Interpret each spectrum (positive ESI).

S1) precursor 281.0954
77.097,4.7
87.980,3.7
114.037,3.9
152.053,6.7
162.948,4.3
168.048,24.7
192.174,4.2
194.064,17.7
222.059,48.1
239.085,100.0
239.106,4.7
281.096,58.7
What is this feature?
No confident match or formula. RT 27.5 min.

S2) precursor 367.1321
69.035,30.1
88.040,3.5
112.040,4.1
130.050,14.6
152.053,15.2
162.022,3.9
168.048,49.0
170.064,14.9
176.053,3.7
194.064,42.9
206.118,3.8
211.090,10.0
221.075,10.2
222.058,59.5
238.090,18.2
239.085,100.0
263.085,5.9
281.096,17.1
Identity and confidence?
No annotation. RT 27.6 min.

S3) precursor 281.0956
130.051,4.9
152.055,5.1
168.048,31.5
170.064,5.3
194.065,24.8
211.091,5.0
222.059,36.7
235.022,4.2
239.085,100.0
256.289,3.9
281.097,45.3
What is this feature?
No annotation. RT 27.6 min.

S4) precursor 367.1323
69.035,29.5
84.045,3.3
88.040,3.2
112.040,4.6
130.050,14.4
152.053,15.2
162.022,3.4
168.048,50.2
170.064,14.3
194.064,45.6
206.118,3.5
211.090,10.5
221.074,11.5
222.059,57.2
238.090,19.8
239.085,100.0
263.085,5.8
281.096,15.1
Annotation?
Not annotated. RT 27.6 min.

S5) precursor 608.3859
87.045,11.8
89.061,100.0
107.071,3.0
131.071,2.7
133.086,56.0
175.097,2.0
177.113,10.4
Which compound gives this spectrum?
Small ions: 89.061 C4H9O2+, 87.045 C4H7O2+. Commonly read as 89.061 (polyethylene glycol unit), though other structures fit. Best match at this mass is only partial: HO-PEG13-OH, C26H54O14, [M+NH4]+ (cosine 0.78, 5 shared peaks). RT 27.6 min.

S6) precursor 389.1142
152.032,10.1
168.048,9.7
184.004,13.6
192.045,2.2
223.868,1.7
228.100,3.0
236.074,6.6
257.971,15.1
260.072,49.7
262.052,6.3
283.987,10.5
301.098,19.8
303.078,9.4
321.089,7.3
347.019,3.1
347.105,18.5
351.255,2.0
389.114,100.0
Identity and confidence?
No confident match or formula. RT 27.6 min.

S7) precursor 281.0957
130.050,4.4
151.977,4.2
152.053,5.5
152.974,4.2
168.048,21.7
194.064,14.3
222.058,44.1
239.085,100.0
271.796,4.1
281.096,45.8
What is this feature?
No confident match or formula. RT 27.6 min.

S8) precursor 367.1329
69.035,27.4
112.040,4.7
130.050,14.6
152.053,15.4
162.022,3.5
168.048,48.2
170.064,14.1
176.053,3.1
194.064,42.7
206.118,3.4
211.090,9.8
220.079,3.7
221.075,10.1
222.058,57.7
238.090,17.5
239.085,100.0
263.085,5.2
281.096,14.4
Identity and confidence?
Unassigned. RT 27.6 min.

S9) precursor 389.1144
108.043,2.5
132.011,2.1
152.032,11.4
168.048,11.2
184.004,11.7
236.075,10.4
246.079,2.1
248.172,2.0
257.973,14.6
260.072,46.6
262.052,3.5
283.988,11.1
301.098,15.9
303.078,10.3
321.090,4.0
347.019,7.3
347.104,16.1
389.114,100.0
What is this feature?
No annotation. RT 27.6 min.

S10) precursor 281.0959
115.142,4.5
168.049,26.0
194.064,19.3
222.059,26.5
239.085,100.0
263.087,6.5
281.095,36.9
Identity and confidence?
No annotation. RT 27.6 min.

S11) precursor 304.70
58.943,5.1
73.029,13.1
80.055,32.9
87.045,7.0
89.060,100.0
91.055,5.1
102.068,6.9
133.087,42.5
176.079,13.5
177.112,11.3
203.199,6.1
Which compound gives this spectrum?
Small ions: 89.060 C4H9O2+, 87.045 C4H7O2+, 73.029 C3H5O2+. Commonly read as 89.060 (polyethylene glycol unit), though other structures fit. RT 27.6 min.

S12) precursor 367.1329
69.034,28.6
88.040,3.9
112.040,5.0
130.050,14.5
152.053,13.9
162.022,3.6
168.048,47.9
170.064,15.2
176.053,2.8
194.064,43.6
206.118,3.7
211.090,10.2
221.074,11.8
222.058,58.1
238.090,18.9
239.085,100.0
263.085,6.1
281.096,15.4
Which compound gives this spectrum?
Not annotated. RT 27.6 min.

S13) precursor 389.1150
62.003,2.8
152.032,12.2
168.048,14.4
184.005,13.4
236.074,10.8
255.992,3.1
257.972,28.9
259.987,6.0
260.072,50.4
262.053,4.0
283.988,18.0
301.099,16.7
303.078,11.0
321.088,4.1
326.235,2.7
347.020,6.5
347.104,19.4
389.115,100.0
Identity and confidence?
No confident match or formula. RT 27.6 min.

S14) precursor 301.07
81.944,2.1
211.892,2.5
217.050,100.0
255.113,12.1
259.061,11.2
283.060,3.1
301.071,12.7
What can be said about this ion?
Not annotated. RT 27.7 min.

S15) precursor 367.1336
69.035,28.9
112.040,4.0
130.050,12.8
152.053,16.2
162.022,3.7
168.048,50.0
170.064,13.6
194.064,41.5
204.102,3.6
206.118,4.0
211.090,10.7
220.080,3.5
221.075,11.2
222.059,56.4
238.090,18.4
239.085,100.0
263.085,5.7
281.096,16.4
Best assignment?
No confident match or formula. RT 27.7 min.

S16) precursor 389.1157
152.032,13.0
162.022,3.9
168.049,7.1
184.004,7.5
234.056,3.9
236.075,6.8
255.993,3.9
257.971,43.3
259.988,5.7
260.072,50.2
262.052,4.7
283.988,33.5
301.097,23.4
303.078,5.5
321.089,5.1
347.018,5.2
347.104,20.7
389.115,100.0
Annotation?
Not annotated. RT 27.7 min.

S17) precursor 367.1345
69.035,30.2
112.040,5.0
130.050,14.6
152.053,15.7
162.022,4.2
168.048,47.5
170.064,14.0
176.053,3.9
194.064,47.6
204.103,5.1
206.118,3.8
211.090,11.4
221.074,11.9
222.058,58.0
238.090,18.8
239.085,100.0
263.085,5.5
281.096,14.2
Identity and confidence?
No annotation. RT 27.7 min.

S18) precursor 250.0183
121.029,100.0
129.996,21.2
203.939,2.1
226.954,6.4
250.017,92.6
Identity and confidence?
No annotation. RT 27.7 min.

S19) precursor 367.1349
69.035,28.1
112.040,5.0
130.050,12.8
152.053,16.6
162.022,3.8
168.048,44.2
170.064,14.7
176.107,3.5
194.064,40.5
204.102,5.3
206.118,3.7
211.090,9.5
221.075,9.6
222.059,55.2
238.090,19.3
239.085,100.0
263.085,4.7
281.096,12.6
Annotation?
Not annotated. RT 27.7 min.

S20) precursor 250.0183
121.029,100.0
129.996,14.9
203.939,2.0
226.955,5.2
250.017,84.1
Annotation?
Not annotated. RT 27.7 min.

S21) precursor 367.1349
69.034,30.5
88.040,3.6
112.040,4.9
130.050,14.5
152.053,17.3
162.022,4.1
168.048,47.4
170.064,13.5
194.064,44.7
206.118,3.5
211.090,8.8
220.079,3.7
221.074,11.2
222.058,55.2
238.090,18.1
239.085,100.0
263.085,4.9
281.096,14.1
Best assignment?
Not annotated. RT 27.7 min.

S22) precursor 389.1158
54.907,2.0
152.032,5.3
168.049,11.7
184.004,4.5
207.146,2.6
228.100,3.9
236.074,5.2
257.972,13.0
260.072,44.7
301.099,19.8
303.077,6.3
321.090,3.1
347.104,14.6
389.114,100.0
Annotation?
Not annotated. RT 27.7 min.

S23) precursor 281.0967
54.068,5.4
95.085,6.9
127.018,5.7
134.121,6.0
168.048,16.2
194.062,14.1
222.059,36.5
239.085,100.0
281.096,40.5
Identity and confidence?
Unknown. RT 27.7 min.

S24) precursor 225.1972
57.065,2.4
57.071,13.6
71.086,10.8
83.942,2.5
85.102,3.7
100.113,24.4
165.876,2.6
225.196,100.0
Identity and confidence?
Small ions: 100.113 C6H14N+, 85.102 C6H13+, 71.086 C5H11+, 57.071 C4H9+. RT 27.7 min.

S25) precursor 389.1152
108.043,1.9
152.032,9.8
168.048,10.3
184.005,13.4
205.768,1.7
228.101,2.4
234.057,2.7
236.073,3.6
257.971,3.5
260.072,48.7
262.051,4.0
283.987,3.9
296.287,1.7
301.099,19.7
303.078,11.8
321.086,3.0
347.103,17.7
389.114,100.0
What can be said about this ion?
No confident match or formula. RT 27.8 min.

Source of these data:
Source: Streptomyces coelicolor
MS platform: Diones UltiMate 3000
Preparation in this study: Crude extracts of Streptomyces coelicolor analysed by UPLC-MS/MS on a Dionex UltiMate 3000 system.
Data set: Streptomyces data August 2019
Keywords: Streptomyces
Repository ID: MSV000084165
